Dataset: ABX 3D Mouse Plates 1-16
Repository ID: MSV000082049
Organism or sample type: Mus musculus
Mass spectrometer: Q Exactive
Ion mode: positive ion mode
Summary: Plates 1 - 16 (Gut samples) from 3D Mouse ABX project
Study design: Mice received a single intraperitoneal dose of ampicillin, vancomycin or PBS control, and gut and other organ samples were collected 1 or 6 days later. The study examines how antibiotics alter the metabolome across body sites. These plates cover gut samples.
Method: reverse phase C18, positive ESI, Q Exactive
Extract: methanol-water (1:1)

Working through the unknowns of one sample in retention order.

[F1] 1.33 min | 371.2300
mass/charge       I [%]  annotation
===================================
    70.0656          49    C4H8N+
    72.0812         100   C4H10N+
    84.0447          14   C4H6NO+
    84.0811          17   C5H10N+
    86.0966          78   C5H12N+
   102.0552           7  C4H8NO2+
   110.0715          34   C5H8N3+
   129.1024          15 C6H13N2O+
   130.0501          29  C5H8NO3+
   143.1183          44 C7H15N2O+
   156.0770          27 C6H10N3O2+
   171.1136          13 C8H15N2O2+
   201.1237          52 C9H17N2O3+
   371.2329          17 precursor
ID: Likely formula C17H30N4O5 ([M+H]+, ion C17H31N4O5+). A better scan would help confirm this. Confidence 0.77.

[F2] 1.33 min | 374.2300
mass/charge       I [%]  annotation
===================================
    70.0656           5    C4H8N+
    72.0813          13   C4H10N+
    84.0811           3
    86.0967         100   C5H12N+
   129.1026           4 C6H13N2O+
   130.0502           4
   147.0769           4 C5H11N2O3+
   148.0607           7 C5H10NO4+
   173.1289          13 C8H17N2O2+
   175.1077           7 C7H15N2O3+
   199.1809          37 C11H23N2O+
   201.1236           5 C9H17N2O3+
   227.1762          11 C12H23N2O2+
   261.1453           7 C11H21N2O5+
ID: [M+H]+ of C17H31N3O6; a weak lead is Ile-Ile-Glu, CCC(C)C(N)C(=O)NC(C(=O)NC(CCC(=O)O)C(=O)O)C(C)CC or something close to it. Confidence 0.51.
Structure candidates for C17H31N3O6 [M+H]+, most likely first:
Ile-Ile-Glu, CCC(C)C(N)C(=O)NC(C(=O)NC(CCC(=O)O)C(=O)O)C(C)CC (0.16)
Leu-Leu-Glu, CC(C)CC(N)C(=O)NC(CC(C)C)C(=O)NC(CCC(=O)O)C(=O)O (0.10)
Ile-Leu-Glu, CCC(C)C(N)C(=O)NC(CC(C)C)C(=O)NC(CCC(=O)O)C(=O)O (0.07)
Leu-Ile-Glu, CCC(C)C(NC(=O)C(N)CC(C)C)C(=O)NC(CCC(=O)O)C(=O)O (0.05)
not listed (0.62)

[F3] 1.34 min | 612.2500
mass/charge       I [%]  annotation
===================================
    81.0341          21    C5H5O+
    86.0969          26   C5H12N+
   110.0716          11   C5H8N3+
   112.0508          14  C4H6N3O+
   136.0624          36   C5H6N5+
   136.0760         100  C8H10NO+
   152.0574          39  C5H6N5O+
   201.1234          11 C9H17N2O3+
   251.1022           9 C12H15N2O4+
   279.0972           8 C13H15N2O5+
   349.0946           6
   374.8311           6
   394.1262          29 C17H20N3O8+
   604.8315           7
ID: Best ion formula, uncertain: C24H39N5NaO12+. Another ion of the same compound would help confirm this. Confidence 0.54.

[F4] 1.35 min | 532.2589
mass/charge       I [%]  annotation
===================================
    70.0656          45    C4H8N+
    72.0813          28   C4H10N+
    84.0448          10   C4H6NO+
    84.0810           8   C5H10N+
    86.0967         100   C5H12N+
   102.0552          12  C4H8NO2+
   129.1027          12 C6H13N2O+
   169.0973          10 C8H13N2O2+
   173.0923          19 C7H13N2O3+
   187.1077          10 C8H15N2O3+
   201.0875          52 C8H13N2O4+
   215.1402          16 C10H19N2O3+
   243.1341          26 C11H19N2O4+
   318.1480           9
ID: Best ion formula, uncertain: C22H38N5O10+. Confidence 0.54.

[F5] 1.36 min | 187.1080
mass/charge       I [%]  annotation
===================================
    70.0656         100    C4H8N+
    72.0812           5   C4H10N+
    86.0967           3
   118.0653           9
   144.0812           8
   146.0604          48
   170.0600           5
   187.1083          16 precursor
ID: [M+H]+ of C8H14N2O3; a weak lead is H-pro-ala-oh, CC(NC(=O)C1CCCN1)C(=O)O or something close to it. Likely class: Carboxylic acids and derivatives. Confidence 0.62.
Structure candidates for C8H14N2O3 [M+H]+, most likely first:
H-pro-ala-oh, CC(NC(=O)C1CCCN1)C(=O)O (0.62)
not listed (0.38)

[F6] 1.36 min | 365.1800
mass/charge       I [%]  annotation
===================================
    70.0656          52    C4H8N+
    72.0813          46   C4H10N+
    84.0447          15   C4H6NO+
    86.0968          67   C5H12N+
   110.0715          35   C5H8N3+
   120.0811         100   C8H10N+
   136.0760          37  C8H10NO+
   155.0429          19 C4H8N2NaO3+
   156.0771          19 C6H10N3O2+
   219.1495          20 C13H19N2O+
   249.1607          18 C14H21N2O2+
   252.0956          28 C9H15N3NaO4+
   268.1277          27 C10H19N3NaO4+
   365.1808          98 precursor
ID: Likely formula C15H26N4O5 ([M+Na]+, ion C15H26N4NaO5+). Another ion of the same compound would help confirm this. Confidence 0.80.

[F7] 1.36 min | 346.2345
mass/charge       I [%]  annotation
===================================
    70.0656           8    C4H8N+
    72.0812           6   C4H10N+
    86.0967         100   C5H12N+
   199.1809          34 C11H23N2O+
   215.1396           7 C10H19N2O3+
   227.1759          12 C12H23N2O2+
   233.1503           5 C10H21N2O4+
   328.2241           4
ID: [M+H]+ of C16H31N3O5; a weak lead is Leu-Leu-Thr, CC(C)CC(N)C(=O)NC(CC(C)C)C(=O)NC(C(=O)O)C(C)O or something close to it. Likely class: Polypeptides. Confidence 0.51.

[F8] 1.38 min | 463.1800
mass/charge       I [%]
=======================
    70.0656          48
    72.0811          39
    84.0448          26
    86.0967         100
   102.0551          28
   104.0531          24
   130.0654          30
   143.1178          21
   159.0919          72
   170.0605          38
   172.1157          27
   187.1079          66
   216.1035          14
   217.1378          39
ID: Small ions: 159.0919 C10H11N2+, 143.1178 C7H15N2O+, 130.0654 C9H8N+, 102.0551 C4H8NO2+, 86.0967 C5H12N+, 84.0448 C4H6NO+, 72.0811 C4H10N+, 70.0656 C4H8N+. Candidate ion formulas, none certain: C25H27N4O3S+ (94% of fragment height).

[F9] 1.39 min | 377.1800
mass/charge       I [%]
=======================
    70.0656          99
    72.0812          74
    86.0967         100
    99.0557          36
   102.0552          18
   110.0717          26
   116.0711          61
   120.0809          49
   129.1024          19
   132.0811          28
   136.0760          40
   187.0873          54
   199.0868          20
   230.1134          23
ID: Small ions: 136.0760 C8H10NO+, 132.0811 C9H10N+, 129.1024 C6H13N2O+, 120.0809 C8H10N+, 116.0711 C5H10NO2+, 110.0717 C5H8N3+, 102.0552 C4H8NO2+, 99.0557 C4H7N2O+, 86.0967 C5H12N+, 72.0812 C4H10N+, 70.0656 C4H8N+.

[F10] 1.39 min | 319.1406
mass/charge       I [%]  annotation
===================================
    70.0656          24    C4H8N+
    72.0812          26   C4H10N+
    86.0968          43   C5H12N+
   130.0653          38    C9H8N+
   132.0812          30   C9H10N+
   146.0603          15   C9H8NO+
   159.0920          20 C10H11N2+
   187.0875          19 C11H11N2O+
   188.0710         100 C11H10NO2+
   205.0981          16 C11H13N2O2+
   216.1140          18 C12H14N3O+
   243.0774          21 C13H11N2O3+
   285.0882          25
   302.1134          15 C15H16N3O4+
ID: Likely Asn-Trp, NC(=O)CC(N)C(=O)NC(Cc1c[nH]c2ccccc12)C(=O)O or a close isomer (C15H18N4O4, [M+H]+). Likely class: Carboxylic acids and derivatives. Confidence 0.73.
Structure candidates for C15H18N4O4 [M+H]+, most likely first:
Asn-Trp, NC(=O)CC(N)C(=O)NC(Cc1c[nH]c2ccccc12)C(=O)O (0.73)
not listed (0.27)

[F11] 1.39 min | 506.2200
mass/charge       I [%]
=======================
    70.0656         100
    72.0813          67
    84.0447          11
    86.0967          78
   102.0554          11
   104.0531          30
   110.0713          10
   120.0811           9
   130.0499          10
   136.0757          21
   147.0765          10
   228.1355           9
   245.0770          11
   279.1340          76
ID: Small ions: 147.0765 C5H11N2O3+, 136.0757 C8H10NO+, 130.0499 C5H8NO3+, 120.0811 C8H10N+, 110.0713 C5H8N3+, 102.0554 C4H8NO2+, 86.0967 C5H12N+, 84.0447 C4H6NO+, 72.0813 C4H10N+, 70.0656 C4H8N+.

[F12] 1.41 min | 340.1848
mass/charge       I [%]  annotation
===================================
    70.0656         100    C4H8N+
    72.0812          26   C4H10N+
    84.0446          28   C4H6NO+
    84.0812          23   C5H10N+
    86.0966          63   C5H12N+
   110.0716          46   C5H8N3+
   116.0709          72 C5H10NO2+
   120.0813          12   C8H10N+
   129.1026          27 C6H13N2O+
   156.0773          33 C6H10N3O2+
   196.1450          67 C10H18N3O+
   224.1406          27 C11H18N3O2+
   227.0644          24 C7H12N2NaO5+
   340.1844          81 precursor
ID: Likely formula C14H27N3O5 ([M+Na]+, ion C14H27N3NaO5+). Confidence 0.71.

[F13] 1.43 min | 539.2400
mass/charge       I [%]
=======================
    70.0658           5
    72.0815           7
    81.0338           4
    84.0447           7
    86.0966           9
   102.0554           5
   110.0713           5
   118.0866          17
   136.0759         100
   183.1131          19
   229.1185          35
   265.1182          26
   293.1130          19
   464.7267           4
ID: Small ions: 136.0759 C8H10NO+, 118.0866 C5H12NO2+, 102.0554 C4H8NO2+, 86.0966 C5H12N+, 84.0447 C4H6NO+, 72.0815 C4H10N+. Candidate ion formulas, none certain: C29H35N2O8+ (89% of fragment height).

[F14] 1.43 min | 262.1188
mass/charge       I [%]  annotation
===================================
    70.0656          44    C4H8N+
    84.0812          11   C5H10N+
    85.0399          17  C3H5N2O+
    86.0967          34   C5H12N+
   120.0811          12   C8H10N+
   130.0654          20    C9H8N+
   132.0811          32   C9H10N+
   146.0604          18   C9H8NO+
   159.0919           9 C10H11N2+
   188.0711         100 C11H10NO2+
   205.0978          29 C11H13N2O2+
   216.1137          22 C12H14N3O+
   244.1087          10 C13H14N3O2+
   262.1177           8 precursor
ID: Likely Glycyl-tryptophan, NCC(=O)NC(Cc1c[nH]c2ccccc12)C(=O)O or a close isomer (C13H15N3O3, [M+H]+). Likely class: Carboxylic acids and derivatives. Confidence 0.74.
Structure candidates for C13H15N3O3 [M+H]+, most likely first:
Glycyl-tryptophan, NCC(=O)NC(Cc1c[nH]c2ccccc12)C(=O)O (0.74)
not listed (0.26)

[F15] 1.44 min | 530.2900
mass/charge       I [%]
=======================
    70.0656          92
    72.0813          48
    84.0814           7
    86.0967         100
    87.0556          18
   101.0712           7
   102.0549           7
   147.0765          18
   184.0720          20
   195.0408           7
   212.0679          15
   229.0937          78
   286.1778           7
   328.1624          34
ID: Small ions: 147.0765 C5H11N2O3+, 102.0549 C4H8NO2+, 101.0712 C4H9N2O+, 87.0556 C3H7N2O+, 86.0967 C5H12N+, 84.0814 C5H10N+, 72.0813 C4H10N+, 70.0656 C4H8N+.

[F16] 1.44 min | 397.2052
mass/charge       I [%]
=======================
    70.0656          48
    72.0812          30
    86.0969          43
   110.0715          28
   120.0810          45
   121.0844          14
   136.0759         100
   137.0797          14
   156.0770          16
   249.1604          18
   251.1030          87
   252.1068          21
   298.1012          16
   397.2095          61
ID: Small ions: 156.0770 C6H10N3O2+, 136.0759 C8H10NO+, 120.0810 C8H10N+, 110.0715 C5H8N3+, 86.0969 C5H12N+, 72.0812 C4H10N+, 70.0656 C4H8N+.

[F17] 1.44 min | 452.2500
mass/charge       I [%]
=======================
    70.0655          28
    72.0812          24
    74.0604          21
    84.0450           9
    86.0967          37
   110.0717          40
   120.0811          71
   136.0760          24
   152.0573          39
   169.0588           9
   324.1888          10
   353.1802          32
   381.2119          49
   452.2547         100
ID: Small ions: 136.0760 C8H10NO+, 120.0811 C8H10N+, 110.0717 C5H8N3+, 86.0967 C5H12N+, 84.0450 C4H6NO+, 74.0604 C3H8NO+, 72.0812 C4H10N+, 70.0655 C4H8N+.

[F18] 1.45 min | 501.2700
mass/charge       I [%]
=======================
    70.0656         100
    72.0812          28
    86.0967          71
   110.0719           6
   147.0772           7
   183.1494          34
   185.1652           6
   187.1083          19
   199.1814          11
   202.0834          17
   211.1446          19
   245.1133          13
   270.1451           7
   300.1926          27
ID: Small ions: 147.0772 C5H11N2O3+, 86.0967 C5H12N+, 72.0812 C4H10N+, 70.0656 C4H8N+.

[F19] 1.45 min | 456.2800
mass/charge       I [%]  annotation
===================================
    70.0656         100    C4H8N+
    72.0812          14   C4H10N+
    84.0812          12   C5H10N+
    86.0967          48   C5H12N+
   110.0714          23   C5H8N3+
   156.0772          24 C6H10N3O2+
   173.0925          65 C7H13N2O3+
   185.1656          14 C10H21N2O+
   213.1600          11 C11H21N2O2+
   229.0941          16 C8H13N4O4+
   229.1549          14 C11H21N2O3+
   230.1145          31 C9H16N3O4+
   244.1298          18 C10H18N3O4+
   245.1133           6 C10H17N2O5+
ID: Best ion formula, uncertain: C21H38N5O6+. Confidence 0.65.

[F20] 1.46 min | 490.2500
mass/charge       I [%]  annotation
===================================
    70.0655          11    C4H8N+
    72.0811          23   C4H10N+
    74.0603           8   C3H8NO+
    86.0966         100   C5H12N+
   118.0867          12 C5H12NO2+
   159.1135           9 C7H15N2O2+
   171.1133          10 C8H15N2O2+
   175.0721           8 C6H11N2O4+
   203.0667           9 C7H11N2O5+
   203.1032          10 C8H15N2O4+
   205.1190          12 C8H17N2O4+
   231.0979           9 C9H15N2O5+
   243.1350          12 C11H19N2O4+
   286.1406           8 C12H20N3O5+
ID: Best ion formula, uncertain: C20H36N5O9+. Another ion of the same compound would help confirm this. Confidence 0.67.

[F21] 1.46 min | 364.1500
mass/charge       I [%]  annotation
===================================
    56.0501          35    C3H6N+
    61.0112          12
    70.0656          21    C4H8N+
    72.0812          32   C4H10N+
    86.0967          34   C5H12N+
   104.0530         100
   110.0716          17   C5H8N3+
   118.0864          18 C5H12NO2+
   174.0584          22
   187.1081          14 C8H15N2O3+
   201.0699          40    C16H9+
   219.0807          30  C16H11O+
   233.1138          37 C9H17N2O5+
   247.0753          36 C15H9N3O+•
ID: Best ion formula, uncertain: C17H22N3O6+. Another ion of the same compound would help confirm this. Confidence 0.75.

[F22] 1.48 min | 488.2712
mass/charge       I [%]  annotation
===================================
    70.0656          33    C4H8N+
    72.0812          41   C4H10N+
    84.0447          12   C4H6NO+
    86.0967         100   C5H12N+
   129.1024          11 C6H13N2O+
   131.1181          10 C6H15N2O+
   147.0770          18 C5H11N2O3+
   187.1081          14 C8H15N2O3+
   199.1812          11 C11H23N2O+
   215.1400          14 C10H19N2O3+
   229.1193           9 C10H17N2O4+
   242.1507           9 C11H20N3O3+
   245.0777          14 C9H13N2O6+
   262.1042          13 C9H16N3O6+
ID: Best ion formula, uncertain: C21H38N5O8+. Confidence 0.68.

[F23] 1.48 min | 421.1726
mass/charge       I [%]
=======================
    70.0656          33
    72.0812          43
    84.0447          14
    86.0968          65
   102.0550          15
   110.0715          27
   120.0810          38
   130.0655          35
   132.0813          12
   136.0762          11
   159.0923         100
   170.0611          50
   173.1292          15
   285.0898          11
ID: Small ions: 173.1292 C8H17N2O2+, 159.0923 C10H11N2+, 136.0762 C8H10NO+, 132.0813 C9H10N+, 130.0655 C9H8N+, 120.0810 C8H10N+, 110.0715 C5H8N3+, 102.0550 C4H8NO2+, 86.0968 C5H12N+, 84.0447 C4H6NO+, 72.0812 C4H10N+, 70.0656 C4H8N+.

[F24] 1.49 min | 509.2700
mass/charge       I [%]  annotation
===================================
    70.0656          86    C4H8N+
    72.0811          32   C4H10N+
    86.0966          90   C5H12N+
   110.0716          38   C5H8N3+
   120.0811          23   C8H10N+
   124.0870          54  C6H10N3+
   129.1024          13 C6H13N2O+
   136.0756          10  C8H10NO+
   150.0586           9
   170.0925         100 C7H12N3O2+
   183.1499          11 C10H19N2O+
   281.1251          14 C12H17N4O4+
   299.1356          24 C12H19N4O5+
   509.2748          48 precursor
ID: Best ion formula, uncertain: C23H37N6O7+. A better scan would help confirm this. Confidence 0.66.
Structure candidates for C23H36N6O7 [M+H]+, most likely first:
CCC(C)C(NC(=O)C1CCCN1)C(=O)NC(CCC(=O)O)C(=O)NC(Cc1cn(C)cn1)C(=O)O (in silico) (0.10)
CC(C)CC(NC(=O)C1CCCN1)C(=O)NC(CCC(=O)O)C(=O)NC(Cc1cn(C)cn1)C(=O)O (in silico) (0.03)
not listed (0.87)

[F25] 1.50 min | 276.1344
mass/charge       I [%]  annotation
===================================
    70.0656          14    C4H8N+
    84.0809           7   C5H10N+
    86.0968           7   C5H12N+
    99.0555          11  C4H7N2O+
   110.0712           7   C5H8N3+
   120.0811           6   C8H10N+
   129.1028           5 C6H13N2O+
   132.0809           7   C9H10N+
   146.0603          14   C9H8NO+
   156.0770           5 C6H10N3O2+
   159.0922           5 C10H11N2+
   188.0710         100 C11H10NO2+
   205.0975          50 C11H13N2O2+
   276.1340           9 precursor
ID: Likely Alanyl-tryptophan, CC(N)C(=O)NC(Cc1c[nH]c2ccccc12)C(=O)O or a close isomer (C14H17N3O3, [M+H]+). Likely class: Carboxylic acids and derivatives. Confidence 0.72.
Structure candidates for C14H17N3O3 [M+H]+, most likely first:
Alanyl-tryptophan, CC(N)C(=O)NC(Cc1c[nH]c2ccccc12)C(=O)O (0.72)
not listed (0.28)

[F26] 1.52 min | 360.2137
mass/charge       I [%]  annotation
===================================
    70.0656           9    C4H8N+
    72.0812          14   C4H10N+
    84.0811           4   C5H10N+
    86.0967         100   C5H12N+
   118.0864           6 C5H12NO2+
   129.1025           6 C6H13N2O+
   171.1131           4
   189.1238           3
   196.1446           5 C10H18N3O+
   197.1294           5 C10H17N2O2+
   199.1808          36 C11H23N2O+
   227.1760          11 C12H23N2O2+
   247.1291           5 C10H19N2O5+
ID: Likely formula C16H29N3O6 ([M+H]+, ion C16H30N3O6+). Confidence 0.98.
Structure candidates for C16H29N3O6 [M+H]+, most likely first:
Ile-Ile-Asp, CCC(C)C(N)C(=O)NC(C(=O)NC(CC(=O)O)C(=O)O)C(C)CC (0.11)
Ile-Leu-Asp, CCC(C)C(N)C(=O)NC(CC(C)C)C(=O)NC(CC(=O)O)C(=O)O (0.09)
Leu-Ile-Asp, CCC(C)C(NC(=O)C(N)CC(C)C)C(=O)NC(CC(=O)O)C(=O)O (0.08)
Leu-Leu-Asp, CC(C)CC(N)C(=O)NC(CC(C)C)C(=O)NC(CC(=O)O)C(=O)O (0.06)
not listed (0.66)

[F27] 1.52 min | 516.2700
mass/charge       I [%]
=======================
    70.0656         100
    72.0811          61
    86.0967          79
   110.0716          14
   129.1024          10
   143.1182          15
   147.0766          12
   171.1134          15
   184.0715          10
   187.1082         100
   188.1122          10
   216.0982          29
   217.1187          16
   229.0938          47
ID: Small ions: 171.1134 C8H15N2O2+, 147.0766 C5H11N2O3+, 143.1182 C7H15N2O+, 129.1024 C6H13N2O+, 110.0716 C5H8N3+, 86.0967 C5H12N+, 72.0811 C4H10N+, 70.0656 C4H8N+. Candidate ion formulas, none certain: C27H38N3O7+ (87% of fragment height).

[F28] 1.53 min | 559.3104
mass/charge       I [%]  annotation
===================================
    70.0655         100    C4H8N+
    72.0812          23   C4H10N+
    86.0966          52   C5H12N+
   101.0711           7  C4H9N2O+
   110.0716           8   C5H8N3+
   157.0973           8 C7H13N2O2+
   157.1338          21 C8H17N2O+
   185.0923          21 C8H13N2O3+
   185.1284          19 C9H17N2O2+
   203.1045          11  C9H11N6+
   245.1141          23
   268.1295          15 C12H18N3O4+
   304.1507          48 C12H22N3O6+
   310.1776          14 C15H24N3O4+
ID: Best ion formula, uncertain: C24H43N6O9+. Confidence 0.67.

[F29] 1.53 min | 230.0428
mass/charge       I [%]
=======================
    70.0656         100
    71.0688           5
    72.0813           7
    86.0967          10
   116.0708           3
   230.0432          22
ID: Likely iron adduct ion: FeC9H18OS+. A better scan would help confirm this. Confidence 0.72.
